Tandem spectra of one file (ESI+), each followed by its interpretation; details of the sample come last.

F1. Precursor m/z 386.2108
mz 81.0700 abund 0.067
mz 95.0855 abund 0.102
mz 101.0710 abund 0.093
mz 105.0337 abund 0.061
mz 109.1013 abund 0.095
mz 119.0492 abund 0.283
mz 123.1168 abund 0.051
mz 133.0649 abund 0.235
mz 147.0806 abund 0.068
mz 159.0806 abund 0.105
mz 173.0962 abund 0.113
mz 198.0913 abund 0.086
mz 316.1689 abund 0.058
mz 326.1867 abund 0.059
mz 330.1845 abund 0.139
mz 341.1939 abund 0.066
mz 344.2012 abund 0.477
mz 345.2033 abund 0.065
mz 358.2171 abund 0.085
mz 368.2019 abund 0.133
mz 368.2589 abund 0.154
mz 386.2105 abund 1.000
Neutral losses: CO to 358.2171, C2H2O to 344.2012. Formula candidates: C26H28NO2+ (79% of fragment height); C18H32N3O4S+ (83% of fragment height). The first would be C26H27NO2 as [M+H]+. If C26H28NO2+: fragment formulas: 368.2019 C26H26NO+, 358.2171 C25H28NO+, 344.2012 C24H26NO+, 330.1845 C23H24NO+, 316.1689 C22H22NO+, 198.0913 C13H12NO+, 173.0962 C12H13O+, 159.0806 C11H11O+, 147.0806 C10H11O+, 133.0649 C9H9O+, 123.1168 C9H15+, 119.0492 C8H7O+, 109.1013 C8H13+, 105.0337 C7H5O+, 95.0855 C7H11+, 81.0700 C6H9+. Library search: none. It comes off at 269 s.

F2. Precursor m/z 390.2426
mz 59.0609 abund 0.095
mz 67.0546 abund 0.108 [C5H7+]
mz 81.0701 abund 0.235 [C6H9+]
mz 95.0855 abund 0.397 [C7H11+]
mz 101.0710 abund 0.077
mz 109.1013 abund 0.258 [C8H13+]
mz 121.1011 abund 0.062 [C9H13+]
mz 123.1168 abund 0.148 [C9H15+]
mz 137.1328 abund 0.110 [C10H17+]
mz 149.0235 abund 0.235
mz 224.1068 abund 0.069 [C15H14NO+]
mz 252.1391 abund 0.082 [C17H18NO+]
mz 266.1537 abund 0.100 [C18H20NO+]
mz 280.1689 abund 0.129 [C19H22NO+]
mz 326.2476 abund 0.156
mz 327.2516 abund 0.084
mz 347.2202 abund 0.104
mz 348.2321 abund 0.224 [C24H30NO+ (C2H2O lost)]
mz 354.2458 abund 0.073
mz 362.2486 abund 0.283 [C25H32NO+ (CO lost)]
mz 372.2329 abund 0.366 [C26H30NO+ (H2O lost)]
mz 390.2430 abund 1.000 [precursor]
Best ion formula, uncertain: C26H32NO2+. Estimated probability 0.60. It comes off at 271 s.

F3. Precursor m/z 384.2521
mz 59.0609 abund 0.250
mz 81.0701 abund 0.144 [C6H9+]
mz 95.0856 abund 0.520 [C7H11+]
mz 101.0710 abund 1.000
mz 105.0335 abund 0.365 [C7H5O+]
mz 109.1012 abund 0.270 [C8H13+]
mz 119.0493 abund 0.630 [C8H7O+]
mz 123.1168 abund 0.204 [C9H15+]
mz 133.0650 abund 0.362 [C9H9O+]
mz 160.0756 abund 0.143 [C10H10NO+]
mz 228.1389 abund 0.178 [C15H18NO+]
mz 242.1543 abund 0.152 [C16H20NO+]
mz 296.2006 abund 0.161 [C20H26NO+ (C4H8O2 lost)]
mz 324.2314 abund 0.194 [C22H30NO+ (C2H4O2 lost)]
mz 328.2268 abund 0.246 [C21H30NO2+ (C3H4O lost)]
mz 338.2476 abund 0.362 [C23H32NO+ (CH2O2 lost)]
mz 340.2276 abund 0.275 [C22H30NO2+ (C2H4O lost)]
mz 342.1859 abund 0.440
mz 342.2429 abund 0.238 [C22H32NO2+ (C2H2O lost)]
mz 348.2322 abund 0.202 [C24H30NO+ (2 H2O lost)]
mz 366.1869 abund 0.179
mz 366.2429 abund 0.812 [C24H32NO2+ (H2O lost)]
Best ion formula, uncertain: C24H34NO3+. This spectrum alone may not be enough to confirm it. Estimated probability 0.56. It comes off at 262 s.
Possible structures for C24H33NO3 [M+H]+ (probability): guineensine, CC(C)CNC(=O)C=CC=CCCCCCCC=Cc1ccc2c(c1)OCO2: 31% | CCCCNC(=O)C=CC=CCCCCCCC=Cc1ccc2c(c1)OCO2 (in silico): 3% | CCC(C)NC(=O)C=CC=CCCCCCCC=Cc1ccc2c(c1)OCO2: 3% | not listed: 63%

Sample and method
Source given for the study: environmental samples
Acquired on: Q Exactive
Preparation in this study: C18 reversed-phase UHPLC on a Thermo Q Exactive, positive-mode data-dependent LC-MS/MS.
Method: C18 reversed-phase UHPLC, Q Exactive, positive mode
Study: EMP 500 Metabolomics
Keywords: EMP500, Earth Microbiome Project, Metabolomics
